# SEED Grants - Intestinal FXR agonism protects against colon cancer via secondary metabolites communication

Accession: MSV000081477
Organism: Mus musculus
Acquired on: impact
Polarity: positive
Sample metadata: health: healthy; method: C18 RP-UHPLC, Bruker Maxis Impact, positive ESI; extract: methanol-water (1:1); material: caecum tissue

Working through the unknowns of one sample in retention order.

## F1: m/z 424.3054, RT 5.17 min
390.2695 (17), 389.2672 (92, C24H37O4+ (H2O + NH3 lost)), 372.2615 (24), 371.2573 (100, C24H35O3+ (2 H2O + NH3 lost)), 355.2646 (10), 354.2538 (18, C24H34O2+•), 353.2461 (80, C24H33O2+ (H9NO3 lost)), 336.2412 (11), 335.2364 (45, C24H31O+ (H11NO4 lost)), 259.1678 (9), 243.1730 (9), 241.1566 (10), 229.1597 (14, C16H21O+), 211.1464 (11), 207.1372 (10, C13H19O2+), 199.1491 (11, C15H19+), 197.1323 (17, C15H17+), 195.1384 (15, C12H19O2+), 185.1309 (9), 177.1283 (11, C12H17O+), 173.1318 (10, C13H17+), 163.1127 (12, C11H15O+), 161.1322 (10, C12H17+), 159.1175 (14, C12H15+), 157.0999 (9), 147.1158 (17), 145.1011 (15, C11H13+), 107.0849 (11, C8H11+)
Identity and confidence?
Likely CC(CCC(=O)O)C1CCC2C3C(=O)C(O)C4CC(O)CCC4(C)C3CCC12C or a close isomer (C24H38O5, [M+NH4]+). (p = 0.73).
Ranked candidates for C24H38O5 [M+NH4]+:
CC(CCC(=O)O)C1CCC2C3C(=O)C(O)C4CC(O)CCC4(C)C3CCC12C: 0.14
not listed: 0.86

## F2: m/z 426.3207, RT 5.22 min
373.2738 (6, C24H37O3+ (2 H2O + NH3 lost)), 356.2663 (23), 355.2625 (100, C24H35O2+ (H9NO3 lost)), 337.2530 (5, C24H33O+ (H11NO4 lost)), 319.2416 (4), 273.1878 (3), 261.1833 (4), 259.1714 (3), 255.2061 (3), 254.2036 (4), 247.1694 (3), 245.1537 (12), 241.1940 (3), 227.1784 (5), 215.1773 (4), 213.1626 (12), 211.1470 (3), 209.1350 (3), 199.1479 (8, C15H19+), 189.1620 (3), 185.1330 (6, C14H17+), 183.1149 (4), 173.1344 (3), 161.1332 (3), 159.1182 (4), 145.1017 (3), 133.1033 (3), 131.0872 (3)
Annotation?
Likely cholic acid, CC(CCC(=O)O)C1CCC2C3C(O)CC4CC(O)CCC4(C)C3CC(O)C12C or a close isomer (C24H40O5, [M+NH4]+). Class: Steroids and steroid derivatives. A better scan would help confirm this. (p = 0.83).
Ranked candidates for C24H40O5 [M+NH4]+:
cholic acid, CC(CCC(=O)O)C1CCC2C3C(O)CC4CC(O)CCC4(C)C3CC(O)C12C: 0.25
1beta,3alpha,7alpha-Trihydroxy-5beta-cholan-24-oic Acid, CC(CCC(=O)O)C1CCC2C3C(O)CC4CC(O)CC(O)C4(C)C3CCC12C: 0.08
avicholic acid, CC(CCC(=O)O)C1C(O)CC2C3C(O)CC4CC(O)CCC4(C)C3CCC21C: 0.05
CC(CCC(=O)O)C1CC(O)C2C3CCC4CC(O)CCC4(C)C3C(O)CC12C: 0.03
not listed: 0.59

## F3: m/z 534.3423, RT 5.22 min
534.3409 (27, precursor), 518.3447 (6), 517.3367 (30), 516.3302 (100, C30H46NO6+ (H2O lost)), 499.3216 (10), 498.3226 (23, C30H44NO5+ (2 H2O lost)), 481.3027 (2), 480.3108 (4, C30H42NO4+ (3 H2O lost)), 439.2851 (4), 353.2507 (2), 313.2153 (2), 264.0618 (4), 263.0589 (37), 262.0540 (3), 224.1275 (2), 211.1374 (2), 206.1159 (2), 184.1053 (10), 183.1023 (94, C10H15O3+), 182.0944 (8), 180.1013 (2), 145.0994 (3), 133.1024 (2), 129.0847 (3), 128.0730 (3)
What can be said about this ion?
Ion formula probably C30H48NO7+. (p = 0.84)
